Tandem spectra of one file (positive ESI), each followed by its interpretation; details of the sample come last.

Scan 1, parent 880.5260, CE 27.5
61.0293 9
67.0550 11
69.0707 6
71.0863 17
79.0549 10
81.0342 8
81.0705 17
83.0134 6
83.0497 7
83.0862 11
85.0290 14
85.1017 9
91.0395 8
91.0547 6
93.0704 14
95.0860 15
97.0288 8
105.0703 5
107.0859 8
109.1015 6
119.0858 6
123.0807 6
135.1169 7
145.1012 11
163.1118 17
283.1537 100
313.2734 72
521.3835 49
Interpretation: Likely formula C43H74O17 ([M+NH4]+, ion C43H78NO17+).
Peak assignments: 61.0293 C2H5O2+; 67.0550 C5H7+; 69.0707 C5H9+; 71.0863 C5H11+; 79.0549 C6H7+; 81.0342 C5H5O+; 81.0705 C6H9+; 83.0134 C4H3O2+; 83.0497 C5H7O+; 83.0862 C6H11+; 85.0290 C4H5O2+; 85.1017 C6H13+; 91.0395 C3H7O3+; 91.0547 C7H7+; 93.0704 C7H9+; 95.0860 C7H11+; 97.0288 C5H5O2+; 105.0703 C8H9+; 107.0859 C8H11+; 109.1015 C8H13+; 119.0858 C9H11+; 123.0807 C8H11O+; 135.1169 C10H15+; 145.1012 C11H13+; 163.1118 C11H15O+; 283.1537 C15H23O5+; 521.3835 C31H53O6+

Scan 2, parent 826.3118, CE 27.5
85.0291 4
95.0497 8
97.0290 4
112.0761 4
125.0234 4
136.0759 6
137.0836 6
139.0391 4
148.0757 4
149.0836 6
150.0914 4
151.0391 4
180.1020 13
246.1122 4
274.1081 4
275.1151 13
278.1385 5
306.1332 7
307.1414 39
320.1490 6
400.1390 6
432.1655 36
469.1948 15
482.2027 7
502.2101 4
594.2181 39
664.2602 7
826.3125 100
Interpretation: Losses from the precursor: C6H10O5 to 664.2602. Fragments with one fitting formula: 151.0391 C8H7O3+, 150.0914 C9H12NO+, 148.0757 C9H10NO+, 139.0391 C7H7O3+, 136.0759 C8H10NO+, 125.0234 C6H5O3+, 112.0761 C6H10NO+, 97.0290 C5H5O2+, 95.0497 C6H7O+, 85.0291 C4H5O2+. Commonly read as 136.0759 (tyrosine immonium), though other structures fit.

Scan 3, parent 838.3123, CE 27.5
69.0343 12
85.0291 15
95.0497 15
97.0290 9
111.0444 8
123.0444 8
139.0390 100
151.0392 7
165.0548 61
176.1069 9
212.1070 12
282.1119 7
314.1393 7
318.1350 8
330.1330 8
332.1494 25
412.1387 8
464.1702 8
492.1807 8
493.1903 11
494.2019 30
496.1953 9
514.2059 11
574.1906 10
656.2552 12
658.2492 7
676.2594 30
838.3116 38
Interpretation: Tentative composition C39H52NO19+.
Peak assignments: 69.0343 C4H5O+; 85.0291 C4H5O2+; 95.0497 C6H7O+; 97.0290 C5H5O2+; 111.0444 C6H7O2+; 123.0444 C7H7O2+; 139.0390 C7H7O3+; 151.0392 C8H7O3+; 165.0548 C9H9O3+; 176.1069 C11H14NO+; 212.1070 C14H14NO+; 314.1393 C18H20NO4+; 318.1350 C17H20NO5+; 332.1494 C18H22NO5+; 464.1702 C26H26NO7+; 494.2019 C24H32NO10+; 514.2059 C24H34O12+•; 656.2552 C30H42NO15+; 676.2594 C30H44O17+•; 838.3116 precursor

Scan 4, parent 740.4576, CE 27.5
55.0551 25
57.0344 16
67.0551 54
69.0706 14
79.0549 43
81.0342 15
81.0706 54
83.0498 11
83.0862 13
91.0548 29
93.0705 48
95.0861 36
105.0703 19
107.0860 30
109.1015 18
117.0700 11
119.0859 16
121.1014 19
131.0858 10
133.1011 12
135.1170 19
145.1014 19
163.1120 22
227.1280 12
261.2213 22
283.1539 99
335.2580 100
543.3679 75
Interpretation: Tentative composition C39H66NO12+.
Peak assignments: 55.0551 C4H7+; 57.0344 C3H5O+; 67.0551 C5H7+; 69.0706 C5H9+; 79.0549 C6H7+; 81.0342 C5H5O+; 81.0706 C6H9+; 83.0498 C5H7O+; 83.0862 C6H11+; 91.0548 C7H7+; 93.0705 C7H9+; 95.0861 C7H11+; 105.0703 C8H9+; 107.0860 C8H11+; 109.1015 C8H13+; 117.0700 C9H9+; 119.0859 C9H11+; 121.1014 C9H13+; 131.0858 C10H11+; 133.1011 C10H13+; 135.1170 C10H15+; 145.1014 C11H13+; 163.1120 C11H15O+; 227.1280 C12H19O4+; 261.2213 C18H29O+; 283.1539 C15H23O5+; 335.2580 C21H35O3+; 543.3679 C33H51O6+

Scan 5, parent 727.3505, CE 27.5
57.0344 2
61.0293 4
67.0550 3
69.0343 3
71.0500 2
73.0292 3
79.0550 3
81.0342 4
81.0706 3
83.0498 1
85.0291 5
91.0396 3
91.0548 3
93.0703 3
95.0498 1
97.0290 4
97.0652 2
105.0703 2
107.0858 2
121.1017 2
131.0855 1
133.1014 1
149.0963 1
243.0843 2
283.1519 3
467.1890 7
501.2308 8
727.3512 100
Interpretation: Fragments with one fitting formula: 149.0963 C10H13O+, 133.1014 C10H13+, 131.0855 C10H11+, 121.1017 C9H13+, 107.0858 C8H11+, 105.0703 C8H9+, 97.0652 C6H9O+, 97.0290 C5H5O2+, 95.0498 C6H7O+, 93.0703 C7H9+, 91.0548 C7H7+, 91.0396 C3H7O3+, 85.0291 C4H5O2+, 83.0498 C5H7O+, 81.0706 C6H9+, 81.0342 C5H5O+. Commonly read as 91.0548 (benzyl or tropylium), though other structures fit. Tentative formulas, best first: C34H56NaO15+ 0.26.

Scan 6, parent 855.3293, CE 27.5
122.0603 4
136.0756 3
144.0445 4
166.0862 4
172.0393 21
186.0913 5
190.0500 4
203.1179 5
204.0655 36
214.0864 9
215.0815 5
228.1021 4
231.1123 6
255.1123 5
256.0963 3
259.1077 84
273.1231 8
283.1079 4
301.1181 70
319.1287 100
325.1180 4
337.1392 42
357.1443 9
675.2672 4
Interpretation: Likely formula C41H50N4O16 ([M+H]+, ion C41H51N4O16+).
Peak assignments: 122.0603 C7H8NO+; 166.0862 C9H12NO2+; 172.0393 C10H6NO2+; 186.0913 C12H12NO+; 203.1179 C12H15N2O+; 204.0655 C11H10NO3+; 214.0864 C13H12NO2+; 215.0815 C12H11N2O2+; 228.1021 C14H14NO2+; 259.1077 C14H15N2O3+; 273.1231 C15H17N2O3+; 301.1181 C16H17N2O4+; 319.1287 C16H19N2O5+; 357.1443 C19H21N2O5+; 675.2672 C35H39N4O10+

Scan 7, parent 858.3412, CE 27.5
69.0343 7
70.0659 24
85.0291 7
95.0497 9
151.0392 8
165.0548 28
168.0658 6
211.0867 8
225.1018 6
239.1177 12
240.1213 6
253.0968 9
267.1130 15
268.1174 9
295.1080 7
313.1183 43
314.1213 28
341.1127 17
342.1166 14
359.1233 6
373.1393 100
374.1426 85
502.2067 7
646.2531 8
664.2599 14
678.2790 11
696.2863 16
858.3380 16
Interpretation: Losses from the precursor: C6H12O6 to 678.2790. Fragments with one fitting formula: 168.0658 C8H10NO3+, 95.0497 C6H7O+, 85.0291 C4H5O2+.

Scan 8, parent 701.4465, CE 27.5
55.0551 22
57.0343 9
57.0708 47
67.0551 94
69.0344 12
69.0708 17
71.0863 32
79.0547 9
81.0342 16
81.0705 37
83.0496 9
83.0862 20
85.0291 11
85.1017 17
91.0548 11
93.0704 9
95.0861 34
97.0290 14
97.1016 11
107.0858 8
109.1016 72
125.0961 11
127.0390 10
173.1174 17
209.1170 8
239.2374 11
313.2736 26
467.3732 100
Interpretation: Tentative composition C37H65O12+.
Peak assignments: 55.0551 C4H7+; 57.0343 C3H5O+; 57.0708 C4H9+; 67.0551 C5H7+; 69.0344 C4H5O+; 69.0708 C5H9+; 71.0863 C5H11+; 79.0547 C6H7+; 81.0342 C5H5O+; 81.0705 C6H9+; 83.0496 C5H7O+; 83.0862 C6H11+; 85.0291 C4H5O2+; 85.1017 C6H13+; 91.0548 C7H7+; 93.0704 C7H9+; 95.0861 C7H11+; 97.0290 C5H5O2+; 97.1016 C7H13+; 107.0858 C8H11+; 109.1016 C8H13+; 125.0961 C8H13O+; 127.0390 C6H7O3+; 173.1174 C9H17O3+; 209.1170 C12H17O3+; 239.2374 C16H31O+; 313.2736 C19H37O3+; 467.3732 C28H51O5+

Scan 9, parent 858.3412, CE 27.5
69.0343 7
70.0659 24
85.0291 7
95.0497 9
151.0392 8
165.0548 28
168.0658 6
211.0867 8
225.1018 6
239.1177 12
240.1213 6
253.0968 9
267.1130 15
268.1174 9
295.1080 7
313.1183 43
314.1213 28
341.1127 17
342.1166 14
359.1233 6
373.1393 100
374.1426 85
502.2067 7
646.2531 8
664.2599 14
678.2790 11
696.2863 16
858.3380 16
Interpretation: Losses from the precursor: C6H12O6 to 678.2790. Fragments with one fitting formula: 168.0658 C8H10NO3+, 95.0497 C6H7O+, 85.0291 C4H5O2+.

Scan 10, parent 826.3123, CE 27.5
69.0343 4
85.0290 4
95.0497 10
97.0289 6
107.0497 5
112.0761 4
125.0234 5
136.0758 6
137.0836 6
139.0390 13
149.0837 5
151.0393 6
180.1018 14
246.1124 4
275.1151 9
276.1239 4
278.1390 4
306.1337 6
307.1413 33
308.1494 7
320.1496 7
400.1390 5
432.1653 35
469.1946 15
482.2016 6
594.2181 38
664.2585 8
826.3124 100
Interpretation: Fragments with one fitting formula: 139.0390 C7H7O3+, 136.0758 C8H10NO+, 125.0234 C6H5O3+, 112.0761 C6H10NO+, 107.0497 C7H7O+, 97.0289 C5H5O2+, 95.0497 C6H7O+, 85.0290 C4H5O2+. Commonly read as 136.0758 (tyrosine immonium), though other structures fit.

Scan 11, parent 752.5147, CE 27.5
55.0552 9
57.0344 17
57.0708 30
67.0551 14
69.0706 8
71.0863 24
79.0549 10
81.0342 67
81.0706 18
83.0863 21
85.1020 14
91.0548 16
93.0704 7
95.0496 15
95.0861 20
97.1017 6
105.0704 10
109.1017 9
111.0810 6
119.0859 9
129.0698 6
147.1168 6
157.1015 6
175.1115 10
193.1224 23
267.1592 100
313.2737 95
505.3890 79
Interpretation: Fragments with one fitting formula: 157.1015 C12H13+, 147.1168 C11H15+, 129.0698 C10H9+, 119.0859 C9H11+, 111.0810 C7H11O+, 109.1017 C8H13+, 105.0704 C8H9+, 97.1017 C7H13+, 95.0861 C7H11+, 95.0496 C6H7O+, 93.0704 C7H9+, 91.0548 C7H7+, 79.0549 C6H7+. Commonly read as 91.0548 (benzyl or tropylium), though other structures fit. Tentative formulas, best first: C42H76NO6P2+ 0.18.

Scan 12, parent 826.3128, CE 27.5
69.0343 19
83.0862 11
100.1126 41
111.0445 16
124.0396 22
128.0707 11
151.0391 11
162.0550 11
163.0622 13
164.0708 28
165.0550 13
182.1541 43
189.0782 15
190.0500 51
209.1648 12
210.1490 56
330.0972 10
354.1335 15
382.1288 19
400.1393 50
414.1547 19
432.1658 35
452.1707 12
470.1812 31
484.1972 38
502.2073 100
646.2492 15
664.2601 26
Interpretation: Tentative composition C38H52NO19+.
Peak assignments: 69.0343 C4H5O+; 83.0862 C6H11+; 100.1126 C6H14N+; 111.0445 C6H7O2+; 124.0396 C6H6NO2+; 128.0707 C6H10NO2+; 151.0391 C8H7O3+; 162.0550 C9H8NO2+; 164.0708 C9H10NO2+; 165.0550 C9H9O3+; 182.1541 C11H20NO+; 189.0782 C11H11NO2+•; 190.0500 C10H8NO3+; 210.1490 C12H20NO2+; 330.0972 C17H16NO6+; 354.1335 C20H20NO5+; 382.1288 C21H20NO6+; 400.1393 C21H22NO7+; 414.1547 C22H24NO7+; 432.1658 C22H26NO8+; 452.1707 C25H26NO7+; 470.1812 C25H28NO8+; 484.1972 C26H30NO8+; 502.2073 C26H32NO9+; 646.2492 C32H40NO13+; 664.2601 C32H42NO14+

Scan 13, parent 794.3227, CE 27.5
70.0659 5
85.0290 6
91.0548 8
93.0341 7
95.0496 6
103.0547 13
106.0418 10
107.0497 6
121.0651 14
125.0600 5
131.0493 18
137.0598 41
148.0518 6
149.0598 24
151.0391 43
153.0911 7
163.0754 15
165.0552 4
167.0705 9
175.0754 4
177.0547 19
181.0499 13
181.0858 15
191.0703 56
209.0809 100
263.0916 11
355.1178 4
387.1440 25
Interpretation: Tentatively COc1cc(C(O)C(CO)Oc2c(OC)cc(C3OC(c4cc(OC)c(O)c(OC)c4)C4COCC34)cc2OC)ccc1OC1OC(CO)C(O)C(O)C1O or a related isomer (C38H48O17, [M+NH4]+). Class: Lignan glycosides.
Peak assignments: 85.0290 C4H5O2+; 91.0548 C7H7+; 93.0341 C6H5O+; 95.0496 C6H7O+; 103.0547 C8H7+; 106.0418 C7H6O+•; 107.0497 C7H7O+; 121.0651 C8H9O+; 125.0600 C7H9O2+; 131.0493 C9H7O+; 137.0598 C8H9O2+; 149.0598 C9H9O2+; 151.0391 C8H7O3+; 153.0911 C9H13O2+; 163.0754 C10H11O2+; 165.0552 C9H9O3+; 167.0705 C9H11O3+; 175.0754 C11H11O2+; 177.0547 C10H9O3+; 181.0499 C9H9O4+; 181.0858 C10H13O3+; 191.0703 C11H11O3+; 209.0809 C11H13O4+; 263.0916 C14H15O5+; 387.1440 C21H23O7+

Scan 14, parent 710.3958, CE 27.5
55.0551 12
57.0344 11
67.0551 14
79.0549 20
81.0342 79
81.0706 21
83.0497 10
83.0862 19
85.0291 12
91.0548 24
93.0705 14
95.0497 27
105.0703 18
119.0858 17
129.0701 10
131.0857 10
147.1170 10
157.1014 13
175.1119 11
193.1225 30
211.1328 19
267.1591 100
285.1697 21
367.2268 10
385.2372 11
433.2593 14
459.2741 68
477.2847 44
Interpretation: Fragments with one fitting formula: 157.1014 C12H13+, 147.1170 C11H15+, 131.0857 C10H11+, 129.0701 C10H9+, 119.0858 C9H11+, 105.0703 C8H9+, 95.0497 C6H7O+, 93.0705 C7H9+, 91.0548 C7H7+, 85.0291 C4H5O2+, 83.0862 C6H11+, 83.0497 C5H7O+, 81.0342 C5H5O+. Commonly read as 91.0548 (benzyl or tropylium), though other structures fit.

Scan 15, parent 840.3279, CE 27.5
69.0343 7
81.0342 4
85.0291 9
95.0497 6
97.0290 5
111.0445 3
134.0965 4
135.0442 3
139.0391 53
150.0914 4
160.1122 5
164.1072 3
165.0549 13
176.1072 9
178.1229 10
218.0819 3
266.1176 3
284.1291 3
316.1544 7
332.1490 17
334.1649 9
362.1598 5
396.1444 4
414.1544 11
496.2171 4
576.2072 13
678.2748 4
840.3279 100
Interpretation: Fragments with one fitting formula: 164.1072 C10H14NO+, 160.1122 C11H14N+, 150.0914 C9H12NO+, 139.0391 C7H7O3+, 134.0965 C9H12N+, 111.0445 C6H7O2+, 97.0290 C5H5O2+, 95.0497 C6H7O+, 85.0291 C4H5O2+.

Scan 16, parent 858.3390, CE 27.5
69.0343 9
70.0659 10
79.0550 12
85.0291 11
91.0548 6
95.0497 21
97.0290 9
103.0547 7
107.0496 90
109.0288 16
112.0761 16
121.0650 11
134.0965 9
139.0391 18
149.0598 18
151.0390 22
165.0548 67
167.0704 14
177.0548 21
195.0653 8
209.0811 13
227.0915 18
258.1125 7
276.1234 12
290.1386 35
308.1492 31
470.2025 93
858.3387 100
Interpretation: Tentative composition C39H56NO20+.
Peak assignments: 69.0343 C4H5O+; 70.0659 C4H8N+; 79.0550 C6H7+; 85.0291 C4H5O2+; 91.0548 C7H7+; 95.0497 C6H7O+; 97.0290 C5H5O2+; 103.0547 C8H7+; 107.0496 C7H7O+; 109.0288 C6H5O2+; 112.0761 C6H10NO+; 121.0650 C8H9O+; 134.0965 C9H12N+; 139.0391 C7H7O3+; 149.0598 C9H9O2+; 151.0390 C8H7O3+; 165.0548 C9H9O3+; 167.0704 C9H11O3+; 177.0548 C10H9O3+; 195.0653 C10H11O4+; 209.0811 C11H13O4+; 227.0915 C11H15O5+; 258.1125 C15H16NO3+; 276.1234 C15H18NO4+; 290.1386 C16H20NO4+; 308.1492 C16H22NO5+; 470.2025 C22H32NO10+; 858.3387 precursor

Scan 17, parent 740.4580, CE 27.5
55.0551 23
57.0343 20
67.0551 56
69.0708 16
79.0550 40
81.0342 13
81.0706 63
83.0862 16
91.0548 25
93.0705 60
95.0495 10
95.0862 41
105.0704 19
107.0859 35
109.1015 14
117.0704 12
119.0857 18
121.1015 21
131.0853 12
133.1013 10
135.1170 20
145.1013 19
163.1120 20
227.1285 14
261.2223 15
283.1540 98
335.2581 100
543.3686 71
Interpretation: Tentative composition C39H66NO12+.
Peak assignments: 55.0551 C4H7+; 57.0343 C3H5O+; 67.0551 C5H7+; 69.0708 C5H9+; 79.0550 C6H7+; 81.0342 C5H5O+; 81.0706 C6H9+; 83.0862 C6H11+; 91.0548 C7H7+; 93.0705 C7H9+; 95.0495 C6H7O+; 95.0862 C7H11+; 105.0704 C8H9+; 107.0859 C8H11+; 109.1015 C8H13+; 117.0704 C9H9+; 119.0857 C9H11+; 121.1015 C9H13+; 131.0853 C10H11+; 133.1013 C10H13+; 135.1170 C10H15+; 145.1013 C11H13+; 163.1120 C11H15O+; 227.1285 C12H19O4+; 261.2223 C18H29O+; 283.1540 C15H23O5+; 335.2581 C21H35O3+; 543.3686 C33H51O6+

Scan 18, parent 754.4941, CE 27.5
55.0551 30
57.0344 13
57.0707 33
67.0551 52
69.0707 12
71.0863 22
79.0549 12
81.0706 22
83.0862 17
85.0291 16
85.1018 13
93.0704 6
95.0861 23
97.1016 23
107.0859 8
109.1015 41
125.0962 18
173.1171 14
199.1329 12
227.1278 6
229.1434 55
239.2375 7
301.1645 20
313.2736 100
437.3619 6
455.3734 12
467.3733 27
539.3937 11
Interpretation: Likely formula C37H68O14 ([M+NH4]+, ion C37H72NO14+).
Peak assignments: 55.0551 C4H7+; 57.0344 C3H5O+; 57.0707 C4H9+; 67.0551 C5H7+; 69.0707 C5H9+; 71.0863 C5H11+; 79.0549 C6H7+; 81.0706 C6H9+; 83.0862 C6H11+; 85.0291 C4H5O2+; 85.1018 C6H13+; 93.0704 C7H9+; 95.0861 C7H11+; 97.1016 C7H13+; 107.0859 C8H11+; 109.1015 C8H13+; 125.0962 C8H13O+; 173.1171 C9H17O3+; 199.1329 C11H19O3+; 227.1278 C12H19O4+; 229.1434 C12H21O4+; 239.2375 C16H31O+; 301.1645 C15H25O6+; 313.2736 C19H37O3+; 455.3734 C27H51O5+; 467.3733 C28H51O5+

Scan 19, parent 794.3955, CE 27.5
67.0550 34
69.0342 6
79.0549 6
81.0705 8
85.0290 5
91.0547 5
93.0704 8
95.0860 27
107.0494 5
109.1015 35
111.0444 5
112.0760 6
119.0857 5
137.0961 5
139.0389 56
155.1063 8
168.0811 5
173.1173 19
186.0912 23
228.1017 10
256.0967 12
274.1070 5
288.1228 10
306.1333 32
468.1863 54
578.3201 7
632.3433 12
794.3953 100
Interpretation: Losses from the precursor: C6H10O5 to 632.3433. Fragments with one fitting formula: 173.1173 C9H17O3+, 139.0389 C7H7O3+, 137.0961 C9H13O+, 119.0857 C9H11+, 112.0760 C6H10NO+, 111.0444 C6H7O2+, 109.1015 C8H13+, 107.0494 C7H7O+, 95.0860 C7H11+, 93.0704 C7H9+, 91.0547 C7H7+, 85.0290 C4H5O2+, 81.0705 C6H9+.

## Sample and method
Study organism: Hydrangea macrophylla
Acquired on: Q Exactive
Project: Reference metabolome of Hydrangea macrophylla, several tissues, redundant spectra removed
